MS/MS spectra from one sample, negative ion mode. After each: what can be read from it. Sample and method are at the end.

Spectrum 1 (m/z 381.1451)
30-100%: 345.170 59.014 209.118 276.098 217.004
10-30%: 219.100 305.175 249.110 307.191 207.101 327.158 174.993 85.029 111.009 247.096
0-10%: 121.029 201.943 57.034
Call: Mass differences fit HCl to 345.170. Small ions: 111.009 C5H3O3-, 85.029 C4H5O2-, 59.014 C2H3O2-, 57.034 C3H5O-. Formula: undetermined. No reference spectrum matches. Collision energy 27.5.

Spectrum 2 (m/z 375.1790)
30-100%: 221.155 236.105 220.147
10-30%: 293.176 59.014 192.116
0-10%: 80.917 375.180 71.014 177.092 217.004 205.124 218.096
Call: Small ions: 71.014 C3H3O2-, 59.014 C2H3O2-. Formula: undetermined. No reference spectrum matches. Collision energy 27.5.

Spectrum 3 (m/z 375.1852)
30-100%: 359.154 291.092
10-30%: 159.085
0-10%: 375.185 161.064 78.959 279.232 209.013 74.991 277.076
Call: Tentative formulas, best first: C18H31O6S- 0.13. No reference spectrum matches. Collision energy 27.5.

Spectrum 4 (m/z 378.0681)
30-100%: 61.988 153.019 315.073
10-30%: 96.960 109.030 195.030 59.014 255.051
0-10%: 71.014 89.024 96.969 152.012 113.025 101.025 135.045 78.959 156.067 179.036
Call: Small ions: 109.030 C6H5O2-, 89.024 C3H5O3-, 71.014 C3H3O2-, 59.014 C2H3O2-. Formula: undetermined. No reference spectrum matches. Collision energy 27.5.

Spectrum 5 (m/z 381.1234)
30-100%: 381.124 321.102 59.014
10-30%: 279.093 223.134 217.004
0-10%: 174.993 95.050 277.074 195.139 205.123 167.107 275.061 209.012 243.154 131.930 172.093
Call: Mass differences fit C2H4O2 to 321.102. Tentative formulas, best first: C15H27O7P2- 0.62; C16H21N4O5S- 0.38. The first would be C15H28O7P2 as [M-H]-. Assuming C15H27O7P2-: fragment formulas: 321.102 C13H23O5P2-, 279.093 C11H21O4P2-, 275.061 C11H17O4P2-, 223.134 C13H19O3-, 217.004 C4H11O6P2-, 205.123 C13H17O2-, 195.139 C12H19O2-, 174.993 C2H9O5P2-, 167.107 C10H15O2-, 95.050 C6H7O-, 59.014 C2H3O2-. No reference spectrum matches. Collision energy 27.5.

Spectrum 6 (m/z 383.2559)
30-100%: 59.014 [C2H3O2-]
10-30%: 323.235 [C18H31N2O3- (loss of C2H4O2)]
0-10%: 305.224 170.119
Call: Ion formula probably C20H35N2O5-. Confidence 0.82. Collision energy 27.5.

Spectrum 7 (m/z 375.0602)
30-100%: 96.960 [HO4S-] 96.970
10-30%: 78.959
0-10%: 59.014 [C2H3O2-] 71.014 89.024 135.045 79.957
Call: Likely formula C11H20O12S ([M-H]-, ion C11H19O12S-). Confidence 0.78. Collision energy 27.5.

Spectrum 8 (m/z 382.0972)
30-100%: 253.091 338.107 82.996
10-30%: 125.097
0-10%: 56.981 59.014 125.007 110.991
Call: Mass differences fit CO2 to 338.107. Tentative formulas, best first: C17H20NO7S- 0.63. The first would be C17H21NO7S as [M-H]-. Assuming C17H20NO7S-: peaks explained: 338.107 C16H20NO5S-, 253.091 C13H17O3S-, 125.097 C8H13O-, 82.996 C4H3S-, 56.981 C2HS-. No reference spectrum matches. Collision energy 27.5.

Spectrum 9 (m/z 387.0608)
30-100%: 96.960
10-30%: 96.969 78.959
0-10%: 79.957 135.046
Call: Reads as inorganic or metal-containing ion. Confidence 0.65. Collision energy 27.5.

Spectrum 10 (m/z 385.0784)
30-100%: 119.050 [C8H7O-] 153.020 [C7H5O4-] 87.009 [C3H3O3-] 163.040 [C9H7O3-] 297.062 [C13H13O8- (loss of C3H4O3)] 109.030 [C6H5O2-]
10-30%: 59.014 [C2H3O2-] 179.071 [C10H11O3-]
0-10%: 71.014 [C3H3O2-] 57.035 [C3H5O-] 116.928 137.024 [C7H5O3-] 121.030 [C7H5O2-] 88.988 [C2HO4-] 85.030 [C4H5O2-] 195.030 385.077 [C16H17O11- (precursor)] 225.041
Call: Likely formula C16H18O11 ([M-H]-, ion C16H17O11-). Confidence 0.86. Collision energy 27.5.

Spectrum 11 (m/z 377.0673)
30-100%: 119.050 377.067 [C21H13O7- (precursor)] 257.010 213.019
10-30%: 229.014 201.020 59.014 [C2H3O2-]
0-10%: 185.025 92.102 133.030 [C8H5O2-] 145.030 [C9H5O2-] 173.024 271.025 157.029 212.011 248.990 85.029 120.054
Call: Likely formula C21H14O7 ([M-H]-, ion C21H13O7-). Likely class: Flavonoids. Confidence 0.99. Collision energy 27.5.
Chance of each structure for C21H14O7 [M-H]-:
- Anastatin a, O=C1CC(c2ccc(O)cc2)Oc2cc3oc4cc(O)c(O)cc4c3c(O)c21 0.10
- Anastatin b, O=C1CC(c2ccc(O)cc2)Oc2c1c(O)cc1oc3cc(O)c(O)cc3c21 0.08
- O=C1CC(c2ccc(O)cc2)Oc2c1c(O)cc1c2oc2cc(O)c(O)cc21 0.04
- other 0.78

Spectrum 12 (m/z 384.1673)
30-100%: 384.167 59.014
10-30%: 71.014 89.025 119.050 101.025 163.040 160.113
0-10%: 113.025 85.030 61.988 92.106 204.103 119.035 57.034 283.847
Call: Small ions: 160.113 C11H14N-, 113.025 C5H5O3-, 101.025 C4H5O3-, 89.025 C3H5O3-, 85.030 C4H5O2-, 71.014 C3H3O2-, 59.014 C2H3O2-. Tentative formulas, best first: C18H26NO8- 0.49; C19H30NO3S2- 0.20. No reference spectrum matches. Collision energy 27.5.

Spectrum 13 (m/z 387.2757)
30-100%: 59.014 [C2H3O2-]
0-10%: 253.218 [C16H29O2- (loss of C5H10O4)] 61.988
Call: Probably MG 16:1, C19H36O4, as [M+CH3COO]-. Confidence 0.78. Collision energy 27.5.

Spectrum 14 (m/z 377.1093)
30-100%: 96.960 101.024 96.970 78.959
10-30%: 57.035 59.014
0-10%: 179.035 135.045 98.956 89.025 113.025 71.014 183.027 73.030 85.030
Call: Small ions: 101.024 C4H5O3-, 89.025 C3H5O3-, 59.014 C2H3O2-, 57.035 C3H5O-. Formula: undetermined. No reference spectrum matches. Collision energy 27.5.

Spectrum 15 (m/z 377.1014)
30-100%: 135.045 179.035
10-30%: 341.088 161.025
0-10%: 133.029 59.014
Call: Tentative formulas, best first: C15H22O9P- 0.57. The first would be C15H23O9P as [M-H]-. Assuming C15H22O9P-: assigned ions: 179.035 C9H7O4-, 161.025 C9H5O3-, 135.045 C8H7O2-, 133.029 C8H5O2-, 59.014 C2H3O2-. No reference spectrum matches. Collision energy 27.5.

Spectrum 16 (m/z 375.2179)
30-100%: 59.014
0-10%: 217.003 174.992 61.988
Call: Small ions: 59.014 C2H3O2-. Tentative formulas, best first: C22H31O5- 0.55. The first would be C22H32O5 as [M-H]-. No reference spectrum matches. Collision energy 27.5.

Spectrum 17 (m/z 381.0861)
30-100%: 102.986 [C3H3O2S-] 283.049 [C9H15O8S- (loss of C5H6O2)] 85.029 [C4H5O2-] 131.017 [C5H7O2S-] 87.009 [C3H3O3-] 59.014 [C2H3O2-]
10-30%: 71.014 [C3H3O2-] 101.024 [C4H5O3-] 58.996 [C2H3S-] 249.061 [C9H13O8- (loss of C5H8O2S)] 97.066 [C6H9O-] 113.025 [C5H5O3-] 57.035 [C3H5O-] 159.066 [C7H11O4-] 89.024 [C3H5O3-] 161.045 [C6H9O5-]
0-10%: 72.993 [C2HO3-] 381.088 [C14H21O10S- (precursor)]
Call: Ion formula probably C14H21O10S-. Confidence 0.81. Collision energy 27.5.

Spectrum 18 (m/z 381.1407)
30-100%: 73.029 [C3H5O2-]
10-30%: 59.014 [C2H3O2-] 71.014 [C3H3O2-] 101.024 [C4H5O3-] 159.030 [C6H7O5-] 116.928 89.024 [C3H5O3-] 85.029 [C4H5O2-]
0-10%: 157.077 117.019 [C4H5O4-] 161.046 [C6H9O5-] 113.025 [C5H5O3-] 263.113 [C11H19O7- (loss of C4H6O4)] 96.960 88.988 [C2HO4-] 87.009 [C3H3O3-] 119.035 [C4H7O4-] 83.014 [C4H3O2-]
Call: Likely formula C15H26O11 ([M-H]-, ion C15H25O11-). Confidence 0.84. Collision energy 27.5.

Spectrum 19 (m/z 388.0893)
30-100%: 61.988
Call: Ion formula probably C15H18NO11-. Confidence 0.59. Collision energy 27.5.

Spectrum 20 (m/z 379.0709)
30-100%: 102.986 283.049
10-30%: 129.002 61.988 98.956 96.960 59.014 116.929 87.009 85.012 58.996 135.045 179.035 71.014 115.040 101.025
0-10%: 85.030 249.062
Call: Small ions: 115.040 C5H7O3-, 101.025 C4H5O3-, 87.009 C3H3O3-, 85.030 C4H5O2-, 71.014 C3H3O2-, 59.014 C2H3O2-. Tentative formulas, best first: C14H19O10S- 0.46. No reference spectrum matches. Collision energy 27.5.

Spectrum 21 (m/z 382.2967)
30-100%: 59.014 [C2H3O2-]
0-10%: 92.108
Call: Ion formula probably C22H40NO4-. Confidence 0.81. Collision energy 27.5.

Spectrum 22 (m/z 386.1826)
30-100%: 84.009 [C3H2NO2-]
10-30%: 92.101
0-10%: 235.902 180.835 118.882
Call: Ion formula probably C19H24N5O4-. Confidence 0.53. Collision energy 27.5.

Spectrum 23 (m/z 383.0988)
30-100%: 179.035 [C9H7O4-] 161.024 [C9H5O3-] 59.014 [C2H3O2-]
10-30%: 345.111 107.050 [C7H7O-] 133.030 [C8H5O2-] 132.045 165.043
0-10%: 135.045 [C8H7O2-] 121.029 [C7H5O2-] 101.025 [C4H5O3-] 133.053 71.014 [C3H3O2-] 257.130 73.030 [C3H5O2-] 263.872 177.092 251.075
Call: Likely formula C17H20O10 ([M-H]-, ion C17H19O10-). Likely class: Cinnamic acids and derivatives. Confidence 0.79. Collision energy 27.5.

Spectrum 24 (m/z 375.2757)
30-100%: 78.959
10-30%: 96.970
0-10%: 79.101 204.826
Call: Ion formula probably C20H39O6-. Much of the strong signal is not assigned to this ion. Collision energy 27.5.

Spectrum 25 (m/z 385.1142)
30-100%: 119.050 [C8H7O-] 163.040 [C9H7O3-]
0-10%: 59.014
Call: [M+CH3COO]- of C15H18O8; a weak lead is O=C(O)C=Cc1ccccc1OC1OC(CO)C(O)C(O)C1O or something close to it. Likely class: Organooxygen compounds. Confidence 0.65. Collision energy 27.5.
Chance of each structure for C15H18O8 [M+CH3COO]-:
- O=C(O)C=Cc1ccccc1OC1OC(CO)C(O)C(O)C1O 0.65
- O=C(O)C=Cc1ccc(OC2OC(CO)C(O)C(O)C2O)cc1 0.19
- other 0.16

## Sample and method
Organism listed for the study: Alsophila spinulosa
Instrument: Q Exactive
Data set: Reference metabolome of Alsophila spinulosa, several tissues, redundant spectra removed
